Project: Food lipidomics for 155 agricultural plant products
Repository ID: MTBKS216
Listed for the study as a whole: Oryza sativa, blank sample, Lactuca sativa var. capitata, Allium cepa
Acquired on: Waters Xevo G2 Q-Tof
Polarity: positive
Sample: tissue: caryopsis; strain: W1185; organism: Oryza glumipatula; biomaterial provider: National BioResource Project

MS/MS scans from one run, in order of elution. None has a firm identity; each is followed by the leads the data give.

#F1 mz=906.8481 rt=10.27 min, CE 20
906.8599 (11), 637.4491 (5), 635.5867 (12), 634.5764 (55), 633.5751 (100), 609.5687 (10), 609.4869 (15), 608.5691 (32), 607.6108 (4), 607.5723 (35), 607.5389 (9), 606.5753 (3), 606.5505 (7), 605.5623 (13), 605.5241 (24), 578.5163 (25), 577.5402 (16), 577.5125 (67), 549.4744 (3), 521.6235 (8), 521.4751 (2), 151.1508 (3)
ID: The ion is C57H112NO6+. A better scan would help confirm this.

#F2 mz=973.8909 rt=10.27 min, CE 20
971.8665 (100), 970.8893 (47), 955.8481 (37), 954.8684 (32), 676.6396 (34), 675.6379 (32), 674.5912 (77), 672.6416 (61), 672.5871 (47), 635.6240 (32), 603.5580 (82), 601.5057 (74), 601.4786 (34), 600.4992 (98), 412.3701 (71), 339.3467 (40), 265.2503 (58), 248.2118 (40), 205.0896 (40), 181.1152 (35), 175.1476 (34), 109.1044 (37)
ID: The ion is C61H117N2O6+. This ion alone may not settle the call. (p = 0.98).
Peak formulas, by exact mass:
- 175.1476 C13H19+
- 603.5580 C36H75O6+
- 672.5871 C43H78NO4+
- 675.6379 C43H83N2O3+

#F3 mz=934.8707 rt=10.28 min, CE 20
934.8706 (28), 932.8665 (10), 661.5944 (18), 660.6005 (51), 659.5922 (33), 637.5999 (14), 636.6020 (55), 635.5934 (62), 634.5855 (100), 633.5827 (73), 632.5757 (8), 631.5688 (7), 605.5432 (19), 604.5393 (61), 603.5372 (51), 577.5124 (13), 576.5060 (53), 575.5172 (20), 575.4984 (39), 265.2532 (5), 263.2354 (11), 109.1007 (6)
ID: Ion formula probably C59H114NO6+.

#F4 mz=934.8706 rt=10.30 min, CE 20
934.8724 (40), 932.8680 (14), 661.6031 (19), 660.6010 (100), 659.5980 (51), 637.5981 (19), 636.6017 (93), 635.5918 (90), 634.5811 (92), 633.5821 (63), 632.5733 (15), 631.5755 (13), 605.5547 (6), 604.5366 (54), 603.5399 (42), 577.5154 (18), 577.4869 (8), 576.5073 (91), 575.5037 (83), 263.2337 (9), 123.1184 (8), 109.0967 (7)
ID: The ion is C59H114NO6+. Class: Glycerolipids. The selected precursor is its M+2 isotope peak. (p = 0.95)

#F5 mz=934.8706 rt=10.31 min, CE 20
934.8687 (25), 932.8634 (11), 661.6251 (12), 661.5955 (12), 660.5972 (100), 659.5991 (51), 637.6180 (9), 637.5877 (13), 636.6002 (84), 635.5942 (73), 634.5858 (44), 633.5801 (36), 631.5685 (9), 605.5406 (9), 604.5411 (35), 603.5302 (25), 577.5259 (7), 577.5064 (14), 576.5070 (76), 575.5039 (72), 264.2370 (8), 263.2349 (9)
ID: The ion is C59H114NO6+. Class: Glycerolipids. The selected precursor is its M+2 isotope peak. (p = 0.96)

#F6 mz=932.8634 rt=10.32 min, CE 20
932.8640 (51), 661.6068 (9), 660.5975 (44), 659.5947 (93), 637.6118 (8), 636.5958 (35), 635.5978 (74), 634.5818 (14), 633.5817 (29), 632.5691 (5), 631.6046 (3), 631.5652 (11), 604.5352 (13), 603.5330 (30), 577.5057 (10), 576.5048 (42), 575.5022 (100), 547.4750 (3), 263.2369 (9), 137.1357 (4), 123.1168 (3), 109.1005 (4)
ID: The ion is C59H114NO6+. Class: Glycerolipids. A better scan would help confirm this. (p = 0.97).
Peak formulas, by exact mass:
- 263.2369 C18H31O+
- 575.5022 C37H67O4+
- 603.5330 C39H71O4+
- 631.5652 C41H75O4+
- 633.5817 C41H77O4+
- 634.5818 C40H76NO4+
- 635.5978 C41H79O4+
- 636.5958 C40H78NO4+
- 637.6118 C41H81O4+
- 659.5947 C43H79O4+
- 932.8640 precursor

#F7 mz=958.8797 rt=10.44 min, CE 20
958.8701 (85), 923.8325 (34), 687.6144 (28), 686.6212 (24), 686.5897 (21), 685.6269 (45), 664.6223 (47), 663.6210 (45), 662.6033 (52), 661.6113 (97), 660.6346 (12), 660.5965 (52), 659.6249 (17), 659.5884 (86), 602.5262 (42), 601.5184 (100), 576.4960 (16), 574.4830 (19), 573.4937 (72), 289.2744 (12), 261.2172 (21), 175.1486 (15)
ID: No formula scored well. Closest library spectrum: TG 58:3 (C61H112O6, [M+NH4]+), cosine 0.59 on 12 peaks; too weak to name it. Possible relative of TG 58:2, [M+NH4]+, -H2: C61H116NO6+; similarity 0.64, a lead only.

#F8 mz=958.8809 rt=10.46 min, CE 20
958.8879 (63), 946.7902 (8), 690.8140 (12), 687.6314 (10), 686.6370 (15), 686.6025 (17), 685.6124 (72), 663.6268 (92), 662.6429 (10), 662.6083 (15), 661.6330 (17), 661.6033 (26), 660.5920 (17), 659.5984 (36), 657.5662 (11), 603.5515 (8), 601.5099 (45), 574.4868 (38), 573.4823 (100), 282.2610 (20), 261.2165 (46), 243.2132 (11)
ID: The ion is C61H116NO6+. Class: Glycerolipids. (p = 0.99).
Peak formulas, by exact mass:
- 603.5515 C36H75O6+
- 659.5984 C43H79O4+
- 660.5920 C42H78NO4+
- 662.6083 C42H80NO4+
- 662.6429 C43H84NO3+
- 663.6268 C43H83O4+
- 685.6124 C45H81O4+
- 686.6025 C44H80NO4+
- 687.6314 C45H83O4+
- 958.8879 precursor

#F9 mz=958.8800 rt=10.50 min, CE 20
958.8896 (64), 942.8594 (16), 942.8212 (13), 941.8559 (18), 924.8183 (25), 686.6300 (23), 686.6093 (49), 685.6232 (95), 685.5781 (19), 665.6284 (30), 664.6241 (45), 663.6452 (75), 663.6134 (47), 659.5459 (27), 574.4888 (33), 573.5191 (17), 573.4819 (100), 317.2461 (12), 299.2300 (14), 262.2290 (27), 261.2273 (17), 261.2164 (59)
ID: Neutral losses: NH3 to 941.8559. No formula scored well. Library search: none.

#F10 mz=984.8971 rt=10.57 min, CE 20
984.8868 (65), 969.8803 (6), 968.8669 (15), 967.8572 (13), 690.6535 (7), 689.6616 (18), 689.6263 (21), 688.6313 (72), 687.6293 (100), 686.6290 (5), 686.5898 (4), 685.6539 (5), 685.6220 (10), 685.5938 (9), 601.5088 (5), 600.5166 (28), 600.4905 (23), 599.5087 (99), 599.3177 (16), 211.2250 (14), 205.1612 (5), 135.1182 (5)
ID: The ion is C63H118NO6+. Class: Glycerolipids. A better scan would help confirm this. (p = 0.94).
Peak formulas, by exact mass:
- 600.5166 C35H70NO6+
- 685.6539 C46H85O3+
- 686.6290 C41H84NO6+
- 687.6293 C45H83O4+
- 968.8669 C62H114NO6+ (CH4 lost)
- 984.8868 precursor

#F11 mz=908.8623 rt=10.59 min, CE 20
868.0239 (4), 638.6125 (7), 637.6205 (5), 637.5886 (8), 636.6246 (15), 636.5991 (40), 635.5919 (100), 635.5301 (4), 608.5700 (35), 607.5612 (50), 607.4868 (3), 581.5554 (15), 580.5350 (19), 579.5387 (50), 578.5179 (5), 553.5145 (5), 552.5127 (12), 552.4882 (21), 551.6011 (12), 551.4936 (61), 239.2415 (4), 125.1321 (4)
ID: The ion is C57H114NO6+. Class: Glycerolipids. (p = 0.97).
Peak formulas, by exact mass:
- 579.5387 C37H71O4+
- 607.5612 C39H75O4+
- 636.6246 C41H82NO3+
- 638.6125 C40H80NO4+

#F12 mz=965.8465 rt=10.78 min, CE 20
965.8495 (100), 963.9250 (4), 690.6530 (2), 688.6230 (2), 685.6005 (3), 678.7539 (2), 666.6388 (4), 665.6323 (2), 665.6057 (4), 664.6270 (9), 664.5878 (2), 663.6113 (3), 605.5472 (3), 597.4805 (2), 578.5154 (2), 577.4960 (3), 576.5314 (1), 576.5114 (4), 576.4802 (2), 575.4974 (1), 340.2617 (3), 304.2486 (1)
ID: The ion is C61H114NaO6+. This ion alone may not settle the call.

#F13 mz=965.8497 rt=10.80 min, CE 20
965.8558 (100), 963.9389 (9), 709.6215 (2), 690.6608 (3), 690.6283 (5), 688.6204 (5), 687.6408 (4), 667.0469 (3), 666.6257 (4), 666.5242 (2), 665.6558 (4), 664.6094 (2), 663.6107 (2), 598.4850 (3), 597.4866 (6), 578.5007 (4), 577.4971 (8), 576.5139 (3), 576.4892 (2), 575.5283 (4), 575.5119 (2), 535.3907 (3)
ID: The ion is C61H114NaO6+. Class: Glycerolipids. This ion alone may not settle the call. (p = 0.96).
Peak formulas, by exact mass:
- 575.5119 C39H68NaO+
- 575.5283 C34H71O6+
- 577.4971 C38H66NaO2+
- 597.4866 C37H66NaO4+
- 663.6107 C44H80NaO2+
- 687.6408 C47H84NaO+
- 965.8558 precursor

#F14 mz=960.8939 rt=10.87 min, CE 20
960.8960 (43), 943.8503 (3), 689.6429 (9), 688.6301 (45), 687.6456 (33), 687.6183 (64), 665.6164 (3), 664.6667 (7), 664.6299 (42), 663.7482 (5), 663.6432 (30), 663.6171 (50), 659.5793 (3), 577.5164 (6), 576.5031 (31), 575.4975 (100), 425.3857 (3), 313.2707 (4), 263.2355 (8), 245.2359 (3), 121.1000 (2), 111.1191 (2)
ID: The ion is C61H118NO6+.

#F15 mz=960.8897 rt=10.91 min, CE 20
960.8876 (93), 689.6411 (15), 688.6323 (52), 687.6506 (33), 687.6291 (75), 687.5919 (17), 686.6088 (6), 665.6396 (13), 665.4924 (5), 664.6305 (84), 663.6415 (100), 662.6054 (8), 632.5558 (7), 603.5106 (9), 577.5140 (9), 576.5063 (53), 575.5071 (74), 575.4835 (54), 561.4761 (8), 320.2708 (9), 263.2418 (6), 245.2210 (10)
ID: The ion is C61H118NO6+.

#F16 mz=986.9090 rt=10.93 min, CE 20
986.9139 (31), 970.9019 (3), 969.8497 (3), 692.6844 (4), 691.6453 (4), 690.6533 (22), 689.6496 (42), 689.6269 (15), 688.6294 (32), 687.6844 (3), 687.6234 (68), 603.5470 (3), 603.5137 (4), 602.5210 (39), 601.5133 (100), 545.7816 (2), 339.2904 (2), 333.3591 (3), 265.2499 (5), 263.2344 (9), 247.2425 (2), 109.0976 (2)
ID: The ion is C63H120NO6+. Class: Glycerolipids. (p = 1.00).
Peak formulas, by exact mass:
- 687.6234 C45H83O4+
- 689.6496 C45H85O4+
- 986.9139 precursor

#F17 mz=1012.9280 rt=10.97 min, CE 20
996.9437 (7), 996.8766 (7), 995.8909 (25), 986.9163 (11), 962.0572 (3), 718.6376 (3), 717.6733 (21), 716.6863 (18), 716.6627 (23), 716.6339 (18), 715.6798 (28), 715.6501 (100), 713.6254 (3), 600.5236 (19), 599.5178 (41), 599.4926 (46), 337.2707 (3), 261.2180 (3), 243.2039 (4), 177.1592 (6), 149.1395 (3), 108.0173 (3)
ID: Ion formula probably C65H122NO6+. Class: Glycerolipids. (p = 0.80).
Peak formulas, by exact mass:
- 715.6798 C44H91O6+
- 716.6863 C47H90NO3+
- 717.6733 C47H89O4+
- 986.9163 C63H120NO6+ (C2H2 lost)

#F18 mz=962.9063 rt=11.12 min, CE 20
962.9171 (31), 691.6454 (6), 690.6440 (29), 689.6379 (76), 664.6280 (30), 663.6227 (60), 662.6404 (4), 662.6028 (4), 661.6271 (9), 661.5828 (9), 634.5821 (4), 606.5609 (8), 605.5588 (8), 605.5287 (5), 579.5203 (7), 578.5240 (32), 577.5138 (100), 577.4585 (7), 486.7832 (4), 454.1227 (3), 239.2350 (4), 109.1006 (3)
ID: The ion is C61H120NO6+. A better scan would help confirm this.

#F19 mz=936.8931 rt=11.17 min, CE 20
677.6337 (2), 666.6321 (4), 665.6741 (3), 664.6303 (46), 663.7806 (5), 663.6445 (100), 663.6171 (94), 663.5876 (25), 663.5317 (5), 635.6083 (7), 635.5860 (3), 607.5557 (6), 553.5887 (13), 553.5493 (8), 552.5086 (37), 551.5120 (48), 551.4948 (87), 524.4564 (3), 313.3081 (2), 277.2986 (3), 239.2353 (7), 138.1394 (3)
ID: The ion is C59H118NO6+. Class: Glycerolipids. (p = 0.98).
Peak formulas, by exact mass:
- 239.2353 C16H31O+
- 553.5887 C37H77O2+

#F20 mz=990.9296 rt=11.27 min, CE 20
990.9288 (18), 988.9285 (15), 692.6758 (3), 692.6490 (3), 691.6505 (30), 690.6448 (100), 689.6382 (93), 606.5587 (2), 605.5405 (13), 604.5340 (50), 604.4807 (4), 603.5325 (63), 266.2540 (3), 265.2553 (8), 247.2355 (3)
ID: The ion is C63H122NO6+. Class: Glycerolipids. The selected precursor is its M+2 isotope peak. (p = 0.97)

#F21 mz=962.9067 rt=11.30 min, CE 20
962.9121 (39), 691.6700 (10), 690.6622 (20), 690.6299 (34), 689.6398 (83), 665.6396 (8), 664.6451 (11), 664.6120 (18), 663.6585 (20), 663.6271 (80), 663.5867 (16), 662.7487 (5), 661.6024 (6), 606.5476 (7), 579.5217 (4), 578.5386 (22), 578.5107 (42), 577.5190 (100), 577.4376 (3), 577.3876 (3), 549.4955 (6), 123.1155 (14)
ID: The ion is C61H120NO6+. Class: Glycerolipids. A better scan would help confirm this. (p = 0.95).
Peak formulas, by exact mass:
- 577.5190 C37H69O4+
- 578.5107 C36H68NO4+
- 606.5476 C38H72NO4+
- 662.7487 C46H96N+
- 663.5867 C42H79O5+
- 663.6271 C43H83O4+
- 665.6396 C43H85O4+
- 689.6398 C45H85O4+
- 962.9121 precursor

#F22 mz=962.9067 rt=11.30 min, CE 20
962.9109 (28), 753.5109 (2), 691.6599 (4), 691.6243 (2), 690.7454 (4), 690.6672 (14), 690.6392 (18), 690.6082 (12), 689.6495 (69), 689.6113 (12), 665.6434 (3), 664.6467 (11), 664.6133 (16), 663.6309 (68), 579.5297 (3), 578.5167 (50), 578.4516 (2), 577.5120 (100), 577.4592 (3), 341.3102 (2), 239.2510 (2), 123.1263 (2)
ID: The ion is C61H120NO6+. Class: Glycerolipids. A better scan would help confirm this. (p = 0.91).
Peak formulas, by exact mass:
- 578.5167 C36H68NO4+
- 663.6309 C43H83O4+
- 689.6495 C45H85O4+
- 690.6392 C44H84NO4+
- 962.9109 precursor
